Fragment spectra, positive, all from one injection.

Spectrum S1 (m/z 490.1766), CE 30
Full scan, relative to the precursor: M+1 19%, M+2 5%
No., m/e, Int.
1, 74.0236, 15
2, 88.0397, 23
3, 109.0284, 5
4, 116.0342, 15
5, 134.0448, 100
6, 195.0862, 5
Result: Fragments with one fitting formula: 116.0342 C4H6NO3+, 109.0284 C6H5O2+, 88.0397 C3H6NO2+, 74.0236 C2H4NO2+. Candidate ion formulas, none certain: C30H24N3O4+ 0.14; C21H34NO8P2+ 0.08. Observed at 8.5 min.

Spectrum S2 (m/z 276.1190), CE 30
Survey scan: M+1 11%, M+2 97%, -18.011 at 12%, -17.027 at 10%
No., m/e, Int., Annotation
1, 83.0609, 30, C4H7N2+ (C6H11NO6 lost)
2, 84.0449, 64, C4H6NO+ (C6H12N2O5 lost)
3, 101.0712, 7, C4H9N2O+ (C6H9NO5 lost)
4, 102.0551, 4, C4H8NO2+ (C6H10N2O4 lost)
5, 129.0660, 5, C5H9N2O2+ (C5H9NO4 lost)
6, 130.0500, 22, C5H8NO3+ (C5H10N2O3 lost)
7, 148.0606, 17, C5H10NO4+ (C5H8N2O2 lost)
8, 195.0769, 4, C9H11N2O3+ (CH7NO3 lost)
9, 212.1024, 4, C9H14N3O3+ (CH2O2 + H2O lost)
10, 213.0867, 5, C9H13N2O4+ (CH5NO2 lost)
11, 230.1385, 5, 
12, 240.0984, 2, 
13, 241.0820, 31, C10H13N2O5+ (H2O + NH3 lost)
14, 258.1085, 100, C10H16N3O5+ (H2O lost)
15, 258.1343, 4, 
16, 259.0926, 52, C10H15N2O6+ (NH3 lost)
17, 276.1180, 26, C10H18N3O6+ (precursor)
Result: [M+H]+ of C10H17N3O6; a weak lead is Gln-Glu, NC(=O)CCC(N)C(=O)NC(CCC(=O)O)C(=O)O or something close to it. Class: Carboxylic acids and derivatives. Observed at 8.5 min.
Ranked candidates for C10H17N3O6 [M+H]+: Gln-Glu, NC(=O)CCC(N)C(=O)NC(CCC(=O)O)C(=O)O (0.54) | something else (0.46)

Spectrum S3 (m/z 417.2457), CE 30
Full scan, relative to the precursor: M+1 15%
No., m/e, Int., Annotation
1, 60.0559, 4, 
2, 70.0652, 9, C4H8N+
3, 84.0813, 7, C5H10N+
4, 86.0969, 13, C5H12N+
5, 102.0552, 3, C4H8NO2+
6, 110.0712, 4, C5H8N3+
7, 112.0869, 3, C5H10N3+
8, 116.0707, 8, C5H10NO2+
9, 129.0659, 4, C5H9N2O2+
10, 156.1131, 2, C7H14N3O+
11, 158.0925, 9, C6H12N3O2+
12, 175.1192, 20, C6H15N4O2+
13, 197.1287, 9, C10H17N2O2+
14, 215.1392, 14, C10H19N2O3+
15, 271.1768, 2, C12H23N4O3+ (C5H10N2O3 lost)
16, 288.2032, 16, C12H26N5O3+ (C5H7NO3 lost)
17, 399.2355, 6, C17H31N6O5+ (H2O lost)
18, 417.2451, 100, C17H33N6O6+ (precursor)
Result: [M+H]+ of C17H32N6O6; a weak lead is isoleucylglutamylarginine, CCC(C)C(N)C(=O)NC(CCC(=O)O)C(=O)NC(CCCN=C(N)N)C(=O)O or something close to it. Observed at 8.5 min.

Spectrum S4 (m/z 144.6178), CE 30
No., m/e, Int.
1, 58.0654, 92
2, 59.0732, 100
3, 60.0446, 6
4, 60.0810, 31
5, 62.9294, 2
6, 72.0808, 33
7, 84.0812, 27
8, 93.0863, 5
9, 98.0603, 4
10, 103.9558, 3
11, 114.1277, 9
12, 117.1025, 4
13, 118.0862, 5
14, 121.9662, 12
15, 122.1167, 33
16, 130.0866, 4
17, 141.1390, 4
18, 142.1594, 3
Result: Not annotated. Observed at 8.5 min.

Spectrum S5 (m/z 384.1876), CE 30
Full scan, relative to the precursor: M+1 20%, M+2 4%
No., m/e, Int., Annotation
1, 70.0653, 6, C4H8N+
2, 86.0969, 5, C5H12N+
3, 110.0713, 100, C5H8N3+
4, 127.0866, 7, C6H11N2O+
5, 138.0664, 3, 
6, 155.0817, 4, C7H11N2O2+
7, 156.0769, 37, C6H10N3O2+
8, 201.1237, 4, C9H17N2O3+ (C7H9N3O3 lost)
9, 230.1141, 3, 
10, 235.0827, 4, 
11, 239.1146, 4, 
12, 247.1291, 5, C10H19N2O5+ (C6H7N3O lost)
13, 253.0933, 14, C10H13N4O4+ (C6H13NO2 lost)
14, 267.1088, 11, C11H15N4O4+ (C5H11NO2 lost)
15, 269.1617, 3, 
16, 271.1041, 5, C10H15N4O5+ (C6H11NO lost)
17, 366.1789, 9, 
18, 384.1888, 66, C16H26N5O6+ (precursor)
Result: [M+H]+ of C16H25N5O6; a weak lead is CC(C)CC(N)C(=O)NC(CC(=O)O)C(=O)NC(Cc1cnc[nH]1)C(=O)O or something close to it. Observed at 8.5 min.

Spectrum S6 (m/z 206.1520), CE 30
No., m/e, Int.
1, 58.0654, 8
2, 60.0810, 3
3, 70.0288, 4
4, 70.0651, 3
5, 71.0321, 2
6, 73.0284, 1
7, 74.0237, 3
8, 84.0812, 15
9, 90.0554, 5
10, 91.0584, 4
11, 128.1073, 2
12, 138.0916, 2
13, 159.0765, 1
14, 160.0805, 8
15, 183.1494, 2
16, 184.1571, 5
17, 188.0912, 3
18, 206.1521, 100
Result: Fragments with one fitting formula: 128.1073 C7H14NO+, 90.0554 C3H8NO2+, 84.0812 C5H10N+, 70.0651 C4H8N+, 70.0288 C3H4NO+, 60.0810 C3H10N+, 58.0654 C3H8N+. Observed at 8.5 min.

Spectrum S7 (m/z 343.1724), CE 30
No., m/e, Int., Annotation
1, 70.0652, 29, C4H8N+
2, 84.0813, 20, C5H10N+
3, 112.0868, 4, C5H10N3+
4, 113.0709, 8, C5H9N2O+
5, 116.0706, 4, C5H10NO2+
6, 127.0865, 5, C6H11N2O+
7, 129.1024, 11, C6H13N2O+
8, 141.0660, 13, C6H9N2O2+
9, 155.0813, 4, C7H11N2O2+ (C6H12N4O3 lost)
10, 158.0923, 5, C6H12N3O2+ (C7H11N3O3 lost)
11, 215.1393, 21, C10H19N2O3+ (C3H4N4O2 lost)
12, 226.1558, 6, C11H20N3O2+ (C2H3N3O3 lost)
13, 238.1187, 7, C11H16N3O3+ (C2H7N3O2 lost)
14, 272.1352, 7, C10H18N5O4+ (C3H5NO lost)
15, 284.1243, 10, C12H18N3O5+ (CH5N3 lost)
16, 325.2234, 4, 
17, 326.1451, 5, 
18, 343.1717, 100, C13H23N6O5+ (precursor)
Result: Tentative composition C13H23N6O5+. This spectrum alone may not be enough to confirm it. The spectrum may be mixed. Observed at 8.5 min.

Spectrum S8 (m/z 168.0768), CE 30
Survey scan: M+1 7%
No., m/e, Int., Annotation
1, 95.0606, 100, C5H7N2+ (C2H3NO2 lost)
2, 124.0870, 12, C6H10N3+ (CO2 lost)
3, 168.0768, 80, C7H10N3O2+ (precursor)
Result: [M+H]+ of C7H9N3O2, probably Spinacine, O=C(O)C1Cc2[nH]cnc2CN1. Observed at 8.6 min.
Ranked candidates for C7H9N3O2 [M+H]+: Spinacine, O=C(O)C1Cc2[nH]cnc2CN1 (0.86) | something else (0.14)

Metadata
Instrument: Thermo Q Exactive HF hybrid Orbitrap
This injection: run type: pooled QC; material: Feces; chromatography: HILIC; XBridge BEH Amide (100 x 2.1mm,2.5um)
Data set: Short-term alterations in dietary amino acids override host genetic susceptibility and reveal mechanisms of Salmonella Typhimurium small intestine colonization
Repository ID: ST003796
